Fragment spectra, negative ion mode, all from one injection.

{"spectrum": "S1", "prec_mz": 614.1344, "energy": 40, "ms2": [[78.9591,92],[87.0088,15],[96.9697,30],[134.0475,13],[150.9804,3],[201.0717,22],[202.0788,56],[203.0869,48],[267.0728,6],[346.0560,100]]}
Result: Small ions: 134.0475 C5H4N5-, 87.0088 C3H3O3-. Tentative formulas, best first: C19H29N5O16P-, score 0.28. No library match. tR 5.2 min.

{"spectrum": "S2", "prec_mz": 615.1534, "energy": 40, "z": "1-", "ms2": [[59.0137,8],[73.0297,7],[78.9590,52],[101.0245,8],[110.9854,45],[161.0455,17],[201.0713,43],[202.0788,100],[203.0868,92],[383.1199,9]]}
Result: Small ions: 161.0455 C6H9O5-, 101.0245 C4H5O3-, 73.0297 C3H5O2-, 59.0137 C2H3O2-. Often a marker: 161.0455 (hexose fragment); isomers are possible. Tentative formulas, best first: C20H32N4O16P-, score 0.12. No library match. tR 5.3 min.

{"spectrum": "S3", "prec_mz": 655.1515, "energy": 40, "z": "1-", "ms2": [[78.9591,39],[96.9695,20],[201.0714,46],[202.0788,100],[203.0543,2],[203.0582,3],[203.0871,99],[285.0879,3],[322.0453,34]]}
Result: Formula: undetermined. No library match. tR 5.1 min.

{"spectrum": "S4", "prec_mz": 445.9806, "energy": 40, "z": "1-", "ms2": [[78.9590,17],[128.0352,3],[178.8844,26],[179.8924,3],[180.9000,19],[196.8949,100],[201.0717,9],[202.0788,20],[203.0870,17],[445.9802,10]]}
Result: Likely inorganic or metal-containing ion. Confidence 0.80. tR 5.2 min.

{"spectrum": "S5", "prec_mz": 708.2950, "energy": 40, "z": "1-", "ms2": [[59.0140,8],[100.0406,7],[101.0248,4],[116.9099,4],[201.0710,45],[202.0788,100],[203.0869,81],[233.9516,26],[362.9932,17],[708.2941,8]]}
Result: Small ions: 100.0406 C4H6NO2-, 59.0140 C2H3O2-. Formula: undetermined. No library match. The spectrum may be mixed. tR 5.2 min.

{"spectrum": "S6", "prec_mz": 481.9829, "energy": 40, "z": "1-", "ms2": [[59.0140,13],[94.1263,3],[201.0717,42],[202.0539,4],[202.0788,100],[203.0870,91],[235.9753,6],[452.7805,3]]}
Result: Probably not a sample metabolite as such: copper adduct ion, CuC15H17NO11S-. Confidence 0.55. tR 5.1 min.

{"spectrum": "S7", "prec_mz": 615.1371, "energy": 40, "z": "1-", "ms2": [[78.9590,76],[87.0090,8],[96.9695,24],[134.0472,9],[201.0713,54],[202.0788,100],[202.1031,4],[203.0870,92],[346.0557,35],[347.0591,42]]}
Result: Small ions: 134.0472 C5H4N5-, 87.0090 C3H3O3-. Formula: undetermined. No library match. tR 5.2 min.

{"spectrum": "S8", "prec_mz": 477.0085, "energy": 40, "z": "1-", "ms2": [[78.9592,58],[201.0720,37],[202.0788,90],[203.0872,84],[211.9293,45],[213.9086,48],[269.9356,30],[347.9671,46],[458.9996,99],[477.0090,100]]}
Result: Likely inorganic or metal-containing ion. Confidence 0.65. tR 5.3 min.

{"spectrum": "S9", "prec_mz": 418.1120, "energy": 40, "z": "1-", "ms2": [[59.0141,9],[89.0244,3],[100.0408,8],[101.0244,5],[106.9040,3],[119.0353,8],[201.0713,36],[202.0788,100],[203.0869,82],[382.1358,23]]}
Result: Mass differences fit HCl to 382.1358. Small ions: 119.0353 C4H7O4-, 101.0244 C4H5O3-, 100.0408 C4H6NO2-, 59.0141 C2H3O2-. Tentative formulas, best first: C13H25NO12P-, score 0.22. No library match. tR 5.1 min.

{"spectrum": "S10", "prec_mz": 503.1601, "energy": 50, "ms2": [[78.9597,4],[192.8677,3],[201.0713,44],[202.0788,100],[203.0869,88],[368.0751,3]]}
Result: Tentative formulas, best first: C31H23N2O5-, score 0.09. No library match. tR 5.3 min.

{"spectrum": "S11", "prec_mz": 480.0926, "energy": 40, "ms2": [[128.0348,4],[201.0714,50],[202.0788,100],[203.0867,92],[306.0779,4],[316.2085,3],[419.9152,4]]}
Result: Probably not a sample metabolite as such: copper adduct ion, CuC18H27NO10-. Confidence 0.61. tR 5.2 min.

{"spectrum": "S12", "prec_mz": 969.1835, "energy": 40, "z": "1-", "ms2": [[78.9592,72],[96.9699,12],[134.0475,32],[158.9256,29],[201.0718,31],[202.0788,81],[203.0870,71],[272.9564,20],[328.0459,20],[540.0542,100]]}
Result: Small ions: 134.0475 C5H4N5-. Often a marker: 134.0475 (deprotonated adenine); isomers are possible. Formula: undetermined. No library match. tR 5.3 min.

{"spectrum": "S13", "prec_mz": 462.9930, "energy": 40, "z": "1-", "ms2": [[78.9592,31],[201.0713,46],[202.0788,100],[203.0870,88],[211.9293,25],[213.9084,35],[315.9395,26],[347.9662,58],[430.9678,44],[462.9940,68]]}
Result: Likely inorganic or metal-containing ion. Confidence 0.65. tR 5.4 min.

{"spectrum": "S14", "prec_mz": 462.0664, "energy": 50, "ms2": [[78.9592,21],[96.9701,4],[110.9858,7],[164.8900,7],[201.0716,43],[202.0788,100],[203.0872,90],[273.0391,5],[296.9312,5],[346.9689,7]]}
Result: Probably not a sample metabolite as such: copper adduct ion, CuC14H25NO12-. Confidence 0.53. The spectrum may be mixed. tR 5.3 min.

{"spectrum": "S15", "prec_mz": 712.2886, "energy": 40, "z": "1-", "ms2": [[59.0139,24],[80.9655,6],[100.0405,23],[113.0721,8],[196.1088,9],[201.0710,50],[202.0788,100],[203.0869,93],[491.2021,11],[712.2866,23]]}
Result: Small ions: 113.0721 C5H9N2O-, 100.0405 C4H6NO2-, 59.0139 C2H3O2-. Formula: undetermined. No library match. tR 5.3 min.

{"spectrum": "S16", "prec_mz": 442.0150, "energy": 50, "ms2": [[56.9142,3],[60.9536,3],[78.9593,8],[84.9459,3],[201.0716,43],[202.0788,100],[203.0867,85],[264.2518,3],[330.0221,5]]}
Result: Probably not a sample metabolite as such: copper adduct ion, CuC14H19O12-. Confidence 0.54. The spectrum may be mixed. tR 5.3 min.

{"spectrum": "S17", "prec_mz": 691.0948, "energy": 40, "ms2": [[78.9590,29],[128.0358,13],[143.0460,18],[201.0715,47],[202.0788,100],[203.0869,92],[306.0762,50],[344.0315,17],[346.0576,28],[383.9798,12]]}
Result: Small ions: 143.0460 C5H7N2O3-, 128.0358 C5H6NO3-. Formula: undetermined. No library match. tR 5.2 min.

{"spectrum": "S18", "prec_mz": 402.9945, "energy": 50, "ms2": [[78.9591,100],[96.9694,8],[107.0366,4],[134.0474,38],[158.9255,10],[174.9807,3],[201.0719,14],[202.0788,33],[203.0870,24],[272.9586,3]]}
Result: Likely Uridine 5'-diphosphate, O=c1ccn(C2OC(COP(=O)(O)OP(=O)(O)O)C(O)C2O)c(=O)[nH]1 (C9H14N2O12P2, [M-H]-). The spectrum may be mixed. tR 5.3 min.

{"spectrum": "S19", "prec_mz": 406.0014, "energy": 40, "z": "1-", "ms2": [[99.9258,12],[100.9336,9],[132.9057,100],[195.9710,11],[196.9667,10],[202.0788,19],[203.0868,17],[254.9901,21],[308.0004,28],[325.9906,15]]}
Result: Likely inorganic or metal-containing ion. Confidence 0.80. tR 5.2 min.

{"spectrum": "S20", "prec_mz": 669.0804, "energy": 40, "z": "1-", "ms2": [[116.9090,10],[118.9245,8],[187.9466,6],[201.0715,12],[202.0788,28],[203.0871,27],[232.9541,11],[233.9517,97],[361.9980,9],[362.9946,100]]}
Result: Likely inorganic or metal-containing ion. Confidence 0.65. tR 5.2 min.

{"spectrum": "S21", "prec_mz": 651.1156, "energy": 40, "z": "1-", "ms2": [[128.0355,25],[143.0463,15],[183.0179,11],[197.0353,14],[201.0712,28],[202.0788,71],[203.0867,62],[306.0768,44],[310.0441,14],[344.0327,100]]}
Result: Small ions: 143.0463 C5H7N2O3-, 128.0355 C5H6NO3-. Formula: undetermined. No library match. tR 5.2 min.

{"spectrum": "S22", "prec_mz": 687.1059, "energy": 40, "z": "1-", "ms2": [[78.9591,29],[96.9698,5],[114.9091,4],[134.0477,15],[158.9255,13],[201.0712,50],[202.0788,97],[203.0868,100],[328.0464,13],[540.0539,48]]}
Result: Tentative formulas, best first: C20H29N6O17P2-, score 0.64. If right, neutral C20H30N6O17P2, [M-H]-. Under C20H29N6O17P2-: main product ions: 134.0477 C5H4N5-, 96.9698 H2O4P-, 78.9591 O3P-. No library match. tR 5.3 min.

{"spectrum": "S23", "prec_mz": 808.1173, "energy": 40, "z": "1-", "ms2": [[78.9590,100,"O3P-"],[134.0475,23,"C5H4N5-"],[158.9255,29],[201.0714,41],[202.0788,93],[203.0867,85],[408.0110,23],[426.0211,14],[461.0583,16],[808.1208,15,"C23H37N7O17P3S- (precursor)"]]}
Result: [M-H]- of C23H38N7O17P3S; best candidate, uncertain: Acetyl-CoA, CC(=O)SCCNC(=O)CCNC(=O)C(O)C(C)(C)COP(=O)(O)OP(=O)(O)OCC1OC(n2cnc3c(N)ncnc32)C(O)C1OP(=O)(O)O. Confidence 0.57. tR 5.3 min.
Candidates for C23H38N7O17P3S [M-H]-, with the chance of each: Acetyl-CoA, CC(=O)SCCNC(=O)CCNC(=O)C(O)C(C)(C)COP(=O)(O)OP(=O)(O)OCC1OC(n2cnc3c(N)ncnc32)C(O)C1OP(=O)(O)O 0.57; CC(=O)SCCNC(=O)CCNC(=O)C(O)C(C)(C)COP(=O)(O)OP(=O)(O)OCC1OC(n2cnc3c(N)ncnc32)C(OP(=O)(O)O)C1O 0.06; something else 0.37

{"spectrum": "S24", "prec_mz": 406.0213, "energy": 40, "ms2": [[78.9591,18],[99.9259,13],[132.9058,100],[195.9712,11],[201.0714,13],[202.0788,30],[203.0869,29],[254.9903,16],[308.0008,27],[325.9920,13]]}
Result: Likely inorganic or metal-containing ion. Confidence 0.65. The spectrum may be mixed. tR 5.2 min.

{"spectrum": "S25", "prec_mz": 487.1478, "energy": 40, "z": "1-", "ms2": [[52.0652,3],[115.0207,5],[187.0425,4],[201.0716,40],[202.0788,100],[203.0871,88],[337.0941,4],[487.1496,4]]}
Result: Tentative formulas, best first: C23H27N4O4S2-, score 0.17. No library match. tR 5.1 min.

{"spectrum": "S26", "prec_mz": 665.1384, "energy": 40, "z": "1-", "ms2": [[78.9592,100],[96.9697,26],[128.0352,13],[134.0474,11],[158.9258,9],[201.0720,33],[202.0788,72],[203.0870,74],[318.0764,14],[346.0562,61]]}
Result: Small ions: 134.0474 C5H4N5-, 128.0352 C5H6NO3-. Formula: undetermined. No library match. tR 5.2 min.

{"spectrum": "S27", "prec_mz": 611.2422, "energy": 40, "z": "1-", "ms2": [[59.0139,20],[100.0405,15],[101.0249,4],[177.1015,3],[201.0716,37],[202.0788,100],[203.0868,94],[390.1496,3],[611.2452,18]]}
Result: Small ions: 100.0405 C4H6NO2-, 59.0139 C2H3O2-. Tentative formulas, best first: C23H39N4O15-, score 0.38. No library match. tR 5.1 min.

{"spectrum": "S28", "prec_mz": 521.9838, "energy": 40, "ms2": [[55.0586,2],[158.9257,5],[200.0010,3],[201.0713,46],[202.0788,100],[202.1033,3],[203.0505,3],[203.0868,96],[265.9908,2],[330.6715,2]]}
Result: The ion is C10H15N5O14P3-. tR 5.4 min.

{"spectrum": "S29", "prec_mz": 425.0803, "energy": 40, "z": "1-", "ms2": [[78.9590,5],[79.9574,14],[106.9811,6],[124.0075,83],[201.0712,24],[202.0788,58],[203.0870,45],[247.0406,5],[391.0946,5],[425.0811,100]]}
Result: Tentative formulas, best first: C21H17N2O6S-, score 0.24. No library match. tR 5.3 min.

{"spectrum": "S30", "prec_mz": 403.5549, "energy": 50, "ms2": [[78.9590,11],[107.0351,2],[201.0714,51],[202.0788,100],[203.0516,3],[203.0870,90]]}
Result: Likely multiply charged ion. Another ion of the same compound would help confirm this. Confidence 0.90. The spectrum may be mixed. tR 5.4 min.

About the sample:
Acquired on: Thermo Orbitrap Exploris 120
Preparation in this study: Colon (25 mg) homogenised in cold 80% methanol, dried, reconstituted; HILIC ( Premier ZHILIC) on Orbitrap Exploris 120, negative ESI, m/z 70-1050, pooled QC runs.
Run type: pooled QC
Sample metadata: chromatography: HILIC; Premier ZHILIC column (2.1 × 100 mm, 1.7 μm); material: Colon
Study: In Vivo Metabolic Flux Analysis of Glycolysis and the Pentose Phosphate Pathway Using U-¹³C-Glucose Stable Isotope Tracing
